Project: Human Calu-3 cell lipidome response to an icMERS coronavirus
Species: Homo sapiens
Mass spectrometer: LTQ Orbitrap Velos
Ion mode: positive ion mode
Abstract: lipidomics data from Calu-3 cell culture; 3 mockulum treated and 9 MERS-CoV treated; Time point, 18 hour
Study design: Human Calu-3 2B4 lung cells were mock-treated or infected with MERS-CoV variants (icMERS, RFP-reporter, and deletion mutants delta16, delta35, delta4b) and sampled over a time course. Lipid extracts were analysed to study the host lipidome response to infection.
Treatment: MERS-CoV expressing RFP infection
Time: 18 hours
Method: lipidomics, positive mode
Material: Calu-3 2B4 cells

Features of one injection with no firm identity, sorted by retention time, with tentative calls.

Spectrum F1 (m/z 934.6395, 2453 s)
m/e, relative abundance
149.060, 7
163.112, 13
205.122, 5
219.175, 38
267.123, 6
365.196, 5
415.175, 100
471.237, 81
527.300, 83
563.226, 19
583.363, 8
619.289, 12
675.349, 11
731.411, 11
Tentatively CC(C)(C)c1cc(CCC(=O)OCC(CO)(COC(=O)CCc2cc(C(C)(C)C)c(O)c(C(C)(C)C)c2)COC(=O)CCc2cc(C(C)(C)C)c(O)c(C(C)(C)C)c2)cc(C(C)(C)C)c1O (C56H84O10, [M+NH4]+).
Peaks:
149.060 C9H9O2+
163.112 C11H15O+
205.122 C13H17O2+
219.175 C15H23O+
267.123 C14H19O5+
365.196 C20H29O6+
415.175 C23H27O7+
471.237 C27H35O7+
527.300 C31H43O7+
583.363 C35H51O7+
Chance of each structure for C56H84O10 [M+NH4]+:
CC(C)(C)c1cc(CCC(=O)OCC(CO)(COC(=O)CCc2cc(C(C)(C)C)c(O)c(C(C)(C)C)c2)COC(=O)CCc2cc(C(C)(C)C)c(O)c(C(C)(C)C)c2)cc(C(C)(C)C)c1O, p=68%
other, p=32%

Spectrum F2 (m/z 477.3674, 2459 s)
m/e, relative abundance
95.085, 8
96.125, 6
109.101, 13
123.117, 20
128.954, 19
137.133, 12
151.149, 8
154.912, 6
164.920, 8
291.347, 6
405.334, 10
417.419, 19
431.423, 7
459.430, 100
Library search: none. No formula scored well. Small ions: 151.149 C11H19+, 137.133 C10H17+, 123.117 C9H15+, 109.101 C8H13+, 95.085 C7H11+.

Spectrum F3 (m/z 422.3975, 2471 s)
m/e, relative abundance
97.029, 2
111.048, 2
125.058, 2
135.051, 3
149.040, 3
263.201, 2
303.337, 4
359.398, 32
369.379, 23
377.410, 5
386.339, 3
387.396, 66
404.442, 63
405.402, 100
Tentative composition C27H52NO2+. A better scan would help confirm this. Some main peaks are unassigned, so the spectrum may be mixed.

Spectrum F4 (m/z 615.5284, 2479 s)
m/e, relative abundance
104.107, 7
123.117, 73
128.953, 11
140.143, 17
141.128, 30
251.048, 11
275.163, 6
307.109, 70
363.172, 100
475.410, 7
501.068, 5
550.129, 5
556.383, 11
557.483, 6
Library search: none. No formula scored well. Small ions: 141.128 C9H17O+, 140.143 C9H18N+, 123.117 C9H15+, 104.107 C5H14NO+.

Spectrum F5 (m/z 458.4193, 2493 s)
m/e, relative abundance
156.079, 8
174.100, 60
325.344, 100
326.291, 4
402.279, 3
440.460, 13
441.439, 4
The ion is C27H56NO4+. A better scan would help confirm this.

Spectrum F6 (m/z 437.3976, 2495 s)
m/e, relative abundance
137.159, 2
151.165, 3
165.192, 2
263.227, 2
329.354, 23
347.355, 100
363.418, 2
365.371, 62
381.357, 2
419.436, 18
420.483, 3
Tentative composition C28H53O3+. A better scan would help confirm this. Some main peaks are unassigned, so the spectrum may be mixed.

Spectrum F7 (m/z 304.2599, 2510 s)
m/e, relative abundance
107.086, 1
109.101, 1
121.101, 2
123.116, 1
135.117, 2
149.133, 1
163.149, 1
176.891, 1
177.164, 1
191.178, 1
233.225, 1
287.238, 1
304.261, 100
A weak lead: FA 18:1 amide, C18H35NO, [M+Na]+. Another ion of the same compound would help confirm this.
Peaks:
107.086 C8H11+
109.101 C8H13+
121.101 C9H13+
123.116 C9H15+
135.117 C10H15+
149.133 C11H17+
163.149 C12H19+
177.164 C13H21+
304.261 precursor

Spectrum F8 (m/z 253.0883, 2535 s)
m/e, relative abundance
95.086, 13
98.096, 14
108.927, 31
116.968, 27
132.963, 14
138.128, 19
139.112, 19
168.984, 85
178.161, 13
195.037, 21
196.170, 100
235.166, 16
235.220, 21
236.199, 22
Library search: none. No formula scored well. Small ions: 139.112 C9H15O+, 95.086 C7H11+.

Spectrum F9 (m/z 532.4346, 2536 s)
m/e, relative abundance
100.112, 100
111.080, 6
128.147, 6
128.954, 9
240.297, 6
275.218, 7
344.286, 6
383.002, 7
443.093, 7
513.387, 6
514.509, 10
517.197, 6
Tentative composition C33H58NO4+.
Peaks:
100.112 C6H14N+
111.080 C7H11O+

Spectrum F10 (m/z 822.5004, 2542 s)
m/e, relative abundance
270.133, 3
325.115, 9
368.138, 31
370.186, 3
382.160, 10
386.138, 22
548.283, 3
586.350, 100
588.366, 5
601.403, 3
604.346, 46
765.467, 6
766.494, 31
C48H69N3NaO7+; most likely C48H69N3O7 as [M+Na]+. No structure assigned. A better scan would help confirm this.
Peaks:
325.115 C16H18N2NaO4+
604.346 C34H49N2NaO6+•
765.467 C47H66NaO7+ loss of CH3N3
766.494 C48H66N2O6+•
Chance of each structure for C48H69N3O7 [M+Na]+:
CC(C)(C)c1cc(Cn2c(=O)n(Cc3cc(C(C)(C)C)c(O)c(C(C)(C)C)c3)c(=O)n(Cc3cc(C(C)(C)C)c(O)c(C(C)(C)CO)c3)c2=O)cc(C(C)(C)C)c1O (in silico), p=5%
CC(C)(C)c1cc(Cn2c(=O)n(Cc3cc(C(C)(C)C)c(O)c(C(C)(C)C)c3)c(=O)n(C(O)c3cc(C(C)(C)C)c(O)c(C(C)(C)C)c3)c2=O)cc(C(C)(C)C)c1O (in silico), p=3%
CC(C)(C)c1cc(Cn2c(=O)n(Cc3cc(C(C)(C)C)c(O)c(C(C)(C)C)c3)c(=O)n(Cc3cc(C(C)(C)C)c(O)c(C(C)(C)C)c3O)c2=O)cc(C(C)(C)C)c1O (in silico), p=3%
other, p=89%

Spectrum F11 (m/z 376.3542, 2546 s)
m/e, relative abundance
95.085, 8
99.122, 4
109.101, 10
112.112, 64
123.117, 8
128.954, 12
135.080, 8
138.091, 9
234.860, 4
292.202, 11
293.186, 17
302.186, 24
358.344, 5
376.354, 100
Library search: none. No formula scored well. Small ions: 135.080 C9H11O+, 123.117 C9H15+, 112.112 C7H14N+, 109.101 C8H13+, 95.085 C7H11+.

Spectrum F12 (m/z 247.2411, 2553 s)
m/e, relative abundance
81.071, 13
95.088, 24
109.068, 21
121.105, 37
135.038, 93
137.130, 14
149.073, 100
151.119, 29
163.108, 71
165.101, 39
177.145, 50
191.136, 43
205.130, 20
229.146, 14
The ion is C18H31+. A better scan would help confirm this. Some main peaks are unassigned, so the spectrum may be mixed.

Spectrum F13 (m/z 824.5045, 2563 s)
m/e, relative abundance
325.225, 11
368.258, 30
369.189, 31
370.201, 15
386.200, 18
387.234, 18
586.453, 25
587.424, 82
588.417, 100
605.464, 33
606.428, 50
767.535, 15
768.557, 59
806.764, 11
Tentative composition C48H69N3NaO7+. What was isolated is the M+2 isotope of that ion.

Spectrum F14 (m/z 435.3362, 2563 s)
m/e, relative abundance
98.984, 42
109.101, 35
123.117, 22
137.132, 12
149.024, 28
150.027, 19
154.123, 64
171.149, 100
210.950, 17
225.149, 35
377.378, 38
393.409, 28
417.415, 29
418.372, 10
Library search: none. No formula scored well. Small ions: 171.149 C9H19N2O+, 154.123 C9H16NO+, 137.132 C10H17+, 123.117 C9H15+, 109.101 C8H13+.

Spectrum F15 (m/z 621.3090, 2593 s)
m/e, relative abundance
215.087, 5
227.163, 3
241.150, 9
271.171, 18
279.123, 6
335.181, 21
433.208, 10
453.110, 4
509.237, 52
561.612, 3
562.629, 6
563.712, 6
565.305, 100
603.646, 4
The ion is C33H51O7P2+. A better scan would help confirm this.
